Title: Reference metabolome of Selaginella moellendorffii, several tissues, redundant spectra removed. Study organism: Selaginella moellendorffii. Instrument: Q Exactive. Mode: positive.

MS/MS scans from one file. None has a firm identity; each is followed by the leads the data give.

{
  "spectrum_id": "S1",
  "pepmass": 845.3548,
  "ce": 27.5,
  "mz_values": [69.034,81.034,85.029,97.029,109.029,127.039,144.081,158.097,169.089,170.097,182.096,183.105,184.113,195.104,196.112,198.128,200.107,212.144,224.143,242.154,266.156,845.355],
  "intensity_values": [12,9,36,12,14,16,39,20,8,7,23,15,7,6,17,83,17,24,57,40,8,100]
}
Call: By mass alone: 170.097 C12H12N+, 158.097 C11H12N+, 144.081 C10H10N+, 127.039 C6H7O3+, 109.029 C6H5O2+, 97.029 C5H5O2+, 85.029 C4H5O2+.

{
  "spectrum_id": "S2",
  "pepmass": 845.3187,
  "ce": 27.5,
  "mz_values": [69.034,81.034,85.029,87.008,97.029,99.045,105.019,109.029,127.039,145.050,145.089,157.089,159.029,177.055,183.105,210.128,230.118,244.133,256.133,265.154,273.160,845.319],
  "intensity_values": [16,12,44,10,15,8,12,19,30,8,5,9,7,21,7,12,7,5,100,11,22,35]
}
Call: By mass alone: 145.050 C6H9O4+, 127.039 C6H7O3+, 109.029 C6H5O2+, 105.019 C3H5O4+, 99.045 C5H7O2+, 97.029 C5H5O2+, 87.008 C3H3O3+, 85.029 C4H5O2+.

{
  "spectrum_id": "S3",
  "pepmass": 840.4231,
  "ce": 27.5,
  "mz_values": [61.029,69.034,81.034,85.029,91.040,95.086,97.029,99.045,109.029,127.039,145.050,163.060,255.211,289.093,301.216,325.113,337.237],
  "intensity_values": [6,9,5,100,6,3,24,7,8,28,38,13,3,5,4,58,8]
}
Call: [M+NH4]+ of C38H62O19; a weak lead is CC1(C(=O)O)CCCC2(C)C3CCC4(OC5OC(CO)C(O)C(OC6OC(CO)C(O)C(O)C6O)C5OC5OC(CO)C(O)C(O)C5O)CC3(CCC12)CC4(C)O or something close to it. Class: Prenol lipids. Confidence 0.51.
Ranked candidates for C38H62O19 [M+NH4]+: CC1(C(=O)O)CCCC2(C)C3CCC4(OC5OC(CO)C(O)C(OC6OC(CO)C(O)C(O)C6O)C5OC5OC(CO)C(O)C(O)C5O)CC3(CCC12)CC4(C)O: 23% | CC1(C(=O)OC2OC(CO)C(O)C(O)C2O)CCCC2(C)C3CCC4(OC5OC(CO)C(O)C(O)C5OC5OC(CO)C(O)C(O)C5O)CC3(CCC12)CC4(C)O: 14% | not listed: 63%
Annotated peaks: 337.237 C20H33O4+ | 325.113 C12H21O10+ | 289.093 C12H17O8+ | 163.060 C6H11O5+ | 145.050 C6H9O4+ | 127.039 C6H7O3+ | 109.029 C6H5O2+ | 99.045 C5H7O2+ | 97.029 C5H5O2+ | 91.040 C3H7O3+ | 85.029 C4H5O2+ | 81.034 C5H5O+ | 69.034 C4H5O+ | 61.029 C2H5O2+

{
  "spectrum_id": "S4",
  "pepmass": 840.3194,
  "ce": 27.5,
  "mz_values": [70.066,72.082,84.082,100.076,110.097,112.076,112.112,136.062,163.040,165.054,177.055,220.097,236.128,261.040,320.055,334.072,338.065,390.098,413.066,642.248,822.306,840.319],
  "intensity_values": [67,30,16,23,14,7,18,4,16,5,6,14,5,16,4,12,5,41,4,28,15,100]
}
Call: By mass alone: 136.062 C5H6N5+, 112.112 C7H14N+, 112.076 C6H10NO+, 110.097 C7H12N+, 100.076 C5H10NO+.

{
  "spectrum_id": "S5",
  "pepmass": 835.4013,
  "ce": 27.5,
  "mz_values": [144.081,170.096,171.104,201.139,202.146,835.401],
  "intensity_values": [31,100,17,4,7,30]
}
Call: By mass alone: 170.096 C12H12N+, 144.081 C10H10N+.

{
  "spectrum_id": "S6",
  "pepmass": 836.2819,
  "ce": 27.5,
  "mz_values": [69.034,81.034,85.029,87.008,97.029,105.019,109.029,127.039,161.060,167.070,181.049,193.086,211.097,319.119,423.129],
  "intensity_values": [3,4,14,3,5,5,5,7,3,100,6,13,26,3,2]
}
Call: By mass alone: 127.039 C6H7O3+, 85.029 C4H5O2+.

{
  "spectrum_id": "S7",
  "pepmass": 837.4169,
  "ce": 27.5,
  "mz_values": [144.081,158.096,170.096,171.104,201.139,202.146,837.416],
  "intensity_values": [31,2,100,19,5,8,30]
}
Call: By mass alone: 170.096 C12H12N+, 144.081 C10H10N+.

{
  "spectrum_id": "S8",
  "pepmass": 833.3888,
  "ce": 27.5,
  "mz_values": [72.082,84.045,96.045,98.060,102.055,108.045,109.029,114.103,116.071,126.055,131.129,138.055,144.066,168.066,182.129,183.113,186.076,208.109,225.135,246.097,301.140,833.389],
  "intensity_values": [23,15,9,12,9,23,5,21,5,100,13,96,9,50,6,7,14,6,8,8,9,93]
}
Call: By mass alone: 168.066 C8H10NO3+, 144.066 C6H10NO3+, 138.055 C7H8NO2+, 131.129 C5H15N4+, 126.055 C6H8NO2+, 116.071 C5H10NO2+, 114.103 C5H12N3+, 109.029 C6H5O2+, 108.045 C6H6NO+, 102.055 C4H8NO2+, 98.060 C5H8NO+, 96.045 C5H6NO+, 84.045 C4H6NO+. Commonly read as 84.045 (glutamate or glutamine fragment), though other structures fit.

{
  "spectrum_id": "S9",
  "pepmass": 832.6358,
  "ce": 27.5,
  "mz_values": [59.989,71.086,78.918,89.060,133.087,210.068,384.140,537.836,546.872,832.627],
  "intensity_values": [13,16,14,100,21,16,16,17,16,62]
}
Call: By mass alone: 133.087 C6H13O3+, 89.060 C4H9O2+. Commonly read as 133.087 (polyethylene glycol unit), 89.060 (polyethylene glycol unit), though other structures fit.

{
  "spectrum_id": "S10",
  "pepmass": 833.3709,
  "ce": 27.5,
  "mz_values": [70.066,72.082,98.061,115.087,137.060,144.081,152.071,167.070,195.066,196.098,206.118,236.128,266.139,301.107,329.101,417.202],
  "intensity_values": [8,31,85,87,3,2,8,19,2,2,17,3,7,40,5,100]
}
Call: By mass alone: 152.071 C8H10NO2+, 115.087 C5H11N2O+, 98.061 C5H8NO+, 70.066 C4H8N+.

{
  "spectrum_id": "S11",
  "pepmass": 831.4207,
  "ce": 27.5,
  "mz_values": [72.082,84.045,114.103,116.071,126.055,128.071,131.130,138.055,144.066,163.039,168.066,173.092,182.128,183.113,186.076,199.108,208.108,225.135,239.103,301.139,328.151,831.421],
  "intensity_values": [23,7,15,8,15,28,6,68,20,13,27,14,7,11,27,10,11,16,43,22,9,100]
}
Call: By mass alone: 173.092 C7H13N2O3+, 168.066 C8H10NO3+, 144.066 C6H10NO3+, 138.055 C7H8NO2+, 131.130 C5H15N4+, 128.071 C6H10NO2+, 126.055 C6H8NO2+, 116.071 C5H10NO2+, 114.103 C5H12N3+, 84.045 C4H6NO+.

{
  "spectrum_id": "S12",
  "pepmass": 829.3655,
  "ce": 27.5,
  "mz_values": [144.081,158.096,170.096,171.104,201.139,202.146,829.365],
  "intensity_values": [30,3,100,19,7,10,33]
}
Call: By mass alone: 170.096 C12H12N+, 144.081 C10H10N+.

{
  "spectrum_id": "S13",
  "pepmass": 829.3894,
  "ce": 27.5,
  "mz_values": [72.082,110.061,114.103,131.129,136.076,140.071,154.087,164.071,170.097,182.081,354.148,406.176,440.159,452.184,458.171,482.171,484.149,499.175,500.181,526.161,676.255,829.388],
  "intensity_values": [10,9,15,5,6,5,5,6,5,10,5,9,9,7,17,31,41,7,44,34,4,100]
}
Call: By mass alone: 170.097 C12H12N+, 154.087 C8H12NO2+, 140.071 C7H10NO2+, 136.076 C8H10NO+, 131.129 C5H15N4+, 114.103 C5H12N3+, 110.061 C6H8NO+.

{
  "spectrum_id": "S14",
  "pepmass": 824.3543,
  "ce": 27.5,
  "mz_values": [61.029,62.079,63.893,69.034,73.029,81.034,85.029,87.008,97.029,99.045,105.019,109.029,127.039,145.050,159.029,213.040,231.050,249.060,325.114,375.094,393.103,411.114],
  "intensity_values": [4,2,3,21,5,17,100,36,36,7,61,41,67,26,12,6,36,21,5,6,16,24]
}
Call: Tentative composition C36H58NO20+. Confidence 0.86.
Annotated peaks: 411.114 C15H23O13+ | 393.103 C15H21O12+ | 375.094 C15H19O11+ | 325.114 C12H21O10+ | 249.060 C9H13O8+ | 231.050 C9H11O7+ | 213.040 C9H9O6+ | 159.029 C6H7O5+ | 145.050 C6H9O4+ | 127.039 C6H7O3+ | 109.029 C6H5O2+ | 105.019 C3H5O4+ | 99.045 C5H7O2+ | 97.029 C5H5O2+ | 87.008 C3H3O3+ | 85.029 C4H5O2+ | 81.034 C5H5O+ | 73.029 C3H5O2+ | 69.034 C4H5O+

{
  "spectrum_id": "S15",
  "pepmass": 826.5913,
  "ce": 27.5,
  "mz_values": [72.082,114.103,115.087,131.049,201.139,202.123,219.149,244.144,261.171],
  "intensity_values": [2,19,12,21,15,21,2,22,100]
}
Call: By mass alone: 115.087 C5H11N2O+, 114.103 C5H12N3+.
